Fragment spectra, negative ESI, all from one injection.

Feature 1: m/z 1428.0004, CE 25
152.9954 487 C3H6O5P-
194.8885 296
244.1108 346 C15H16O3-•
281.2494 999 C18H33O2-
322.7249 320
Annotation: Ion formula probably C79H145O17P2-. RT 18.1 min.

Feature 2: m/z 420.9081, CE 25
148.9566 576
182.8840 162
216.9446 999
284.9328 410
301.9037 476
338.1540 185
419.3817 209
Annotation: Likely inorganic or metal-containing ion. RT 18.1 min.

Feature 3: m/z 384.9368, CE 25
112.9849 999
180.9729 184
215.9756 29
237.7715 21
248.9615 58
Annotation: Reads as salt cluster ion (C6O6F9Na2-). RT 18.1 min.

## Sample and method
Organism or sample type: Homo sapiens
Acquired on: ABI Sciex 6600 TripleTOF
Preparation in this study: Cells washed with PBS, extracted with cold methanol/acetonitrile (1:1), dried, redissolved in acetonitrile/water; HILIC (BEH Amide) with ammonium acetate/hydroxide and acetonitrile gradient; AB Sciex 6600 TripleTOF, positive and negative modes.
Run details: strain: PLC/PRF/5 (PLC) hepatocellular carcinoma cell line; material: Cultured cells; genotype: circLARP2 knockout; chromatography: HILIC; ACQUITY UPLC BEH Amide (100 x 2.1mm,1.7um)
Data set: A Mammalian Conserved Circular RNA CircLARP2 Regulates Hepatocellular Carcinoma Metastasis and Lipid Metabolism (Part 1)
